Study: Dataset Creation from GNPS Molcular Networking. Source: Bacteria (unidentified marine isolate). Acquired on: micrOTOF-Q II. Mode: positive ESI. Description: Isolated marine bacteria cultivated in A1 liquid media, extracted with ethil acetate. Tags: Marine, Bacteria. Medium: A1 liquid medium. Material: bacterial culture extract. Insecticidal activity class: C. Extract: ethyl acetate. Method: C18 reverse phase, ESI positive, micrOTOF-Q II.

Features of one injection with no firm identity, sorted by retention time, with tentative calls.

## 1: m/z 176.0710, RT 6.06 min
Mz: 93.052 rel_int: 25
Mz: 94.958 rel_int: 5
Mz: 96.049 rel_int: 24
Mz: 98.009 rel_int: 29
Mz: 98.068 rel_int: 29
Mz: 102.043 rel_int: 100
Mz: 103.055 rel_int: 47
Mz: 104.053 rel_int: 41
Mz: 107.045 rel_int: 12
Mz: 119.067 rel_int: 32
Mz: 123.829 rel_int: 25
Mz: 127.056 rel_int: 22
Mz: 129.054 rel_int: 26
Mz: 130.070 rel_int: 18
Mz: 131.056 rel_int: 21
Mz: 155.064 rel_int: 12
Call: Best ion formula, uncertain: C10H10NO2+. The call may need more than this one scan. Some main peaks are unassigned, so the spectrum may be mixed.

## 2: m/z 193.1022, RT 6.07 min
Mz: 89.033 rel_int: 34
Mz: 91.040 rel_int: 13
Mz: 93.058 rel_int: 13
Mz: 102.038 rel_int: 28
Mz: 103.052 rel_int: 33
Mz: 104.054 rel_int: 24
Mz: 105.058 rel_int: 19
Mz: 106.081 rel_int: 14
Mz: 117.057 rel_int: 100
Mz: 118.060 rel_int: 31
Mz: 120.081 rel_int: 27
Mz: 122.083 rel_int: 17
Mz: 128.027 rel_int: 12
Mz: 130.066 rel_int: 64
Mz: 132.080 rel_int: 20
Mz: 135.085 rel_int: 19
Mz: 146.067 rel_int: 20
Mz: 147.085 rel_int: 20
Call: Precursor loses C3H9NO2 to 102.038. No formula scored well. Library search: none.

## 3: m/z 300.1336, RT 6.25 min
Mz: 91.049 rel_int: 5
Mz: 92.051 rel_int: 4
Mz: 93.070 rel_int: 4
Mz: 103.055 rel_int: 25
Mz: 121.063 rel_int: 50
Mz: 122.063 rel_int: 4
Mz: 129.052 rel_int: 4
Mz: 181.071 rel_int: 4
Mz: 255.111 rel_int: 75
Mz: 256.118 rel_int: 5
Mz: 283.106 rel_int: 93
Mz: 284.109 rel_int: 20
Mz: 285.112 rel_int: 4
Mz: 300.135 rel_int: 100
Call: Ion C16H18N3O3+, likely [M+H]+ of C16H17N3O3; structure open. Confidence 0.79.
Peak assignments: 300.135 = precursor | 283.106 = C16H15N2O3+ (loss of NH3) | 255.111 = C15H15N2O2+ (loss of CH3NO) | 103.055 = C8H7+ | 93.070 = C7H9+ | 92.051 = C6H6N+ | 91.049 = C2H7N2O2+

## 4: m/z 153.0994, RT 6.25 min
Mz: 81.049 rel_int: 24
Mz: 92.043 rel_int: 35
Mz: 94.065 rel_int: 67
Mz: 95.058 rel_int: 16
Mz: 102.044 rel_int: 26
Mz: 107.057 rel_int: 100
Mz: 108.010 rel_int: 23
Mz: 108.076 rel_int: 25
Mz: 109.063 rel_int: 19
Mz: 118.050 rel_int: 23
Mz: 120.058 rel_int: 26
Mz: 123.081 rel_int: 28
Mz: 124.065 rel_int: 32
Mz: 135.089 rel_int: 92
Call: Precursor loses H2O to 135.089, C2H6O to 107.057. Tentative formulas, best first: C6H14N2NaO+ 0.10. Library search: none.

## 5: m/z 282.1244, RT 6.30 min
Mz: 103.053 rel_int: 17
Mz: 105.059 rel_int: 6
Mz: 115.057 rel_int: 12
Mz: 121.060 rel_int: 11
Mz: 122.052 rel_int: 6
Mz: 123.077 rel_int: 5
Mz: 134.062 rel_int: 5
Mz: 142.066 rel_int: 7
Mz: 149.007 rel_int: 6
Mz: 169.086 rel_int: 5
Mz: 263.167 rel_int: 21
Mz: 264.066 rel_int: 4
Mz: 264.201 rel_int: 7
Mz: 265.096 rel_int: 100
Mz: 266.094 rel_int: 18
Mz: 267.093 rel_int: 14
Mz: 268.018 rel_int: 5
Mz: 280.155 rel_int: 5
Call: Best ion formula, uncertain: C16H16N3O2+. Confidence 0.82.
Peak assignments: 266.094 = C15H12N3O2+ (loss of CH4) | 265.096 = C16H13N2O2+ (loss of NH3) | 142.066 = C10H8N+ | 103.053 = C8H7+

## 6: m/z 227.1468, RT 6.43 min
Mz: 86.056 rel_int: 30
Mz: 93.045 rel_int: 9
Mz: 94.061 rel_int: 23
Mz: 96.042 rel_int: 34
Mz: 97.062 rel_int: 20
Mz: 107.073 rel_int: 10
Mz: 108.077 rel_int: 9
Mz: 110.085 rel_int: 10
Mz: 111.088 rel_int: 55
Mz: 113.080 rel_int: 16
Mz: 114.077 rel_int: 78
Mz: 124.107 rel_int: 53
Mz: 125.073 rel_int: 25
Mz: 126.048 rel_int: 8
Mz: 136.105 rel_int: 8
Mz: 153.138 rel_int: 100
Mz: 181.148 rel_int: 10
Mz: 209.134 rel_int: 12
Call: Possibly a dimer of the ion at 114.077. Precursor loses H2O to 209.134. No formula scored well. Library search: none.

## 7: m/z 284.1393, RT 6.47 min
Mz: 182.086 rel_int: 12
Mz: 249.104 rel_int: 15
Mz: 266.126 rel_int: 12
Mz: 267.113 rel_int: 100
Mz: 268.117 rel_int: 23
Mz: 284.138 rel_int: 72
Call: Reads as metal adduct ion. Confidence 0.69.

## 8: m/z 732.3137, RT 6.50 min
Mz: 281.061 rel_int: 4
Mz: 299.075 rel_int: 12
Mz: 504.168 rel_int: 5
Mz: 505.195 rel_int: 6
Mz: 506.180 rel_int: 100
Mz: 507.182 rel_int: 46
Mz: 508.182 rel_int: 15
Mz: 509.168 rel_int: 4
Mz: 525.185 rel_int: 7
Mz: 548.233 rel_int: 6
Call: Tentative formulas, best first: C39H46N3O11+ 0.11. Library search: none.
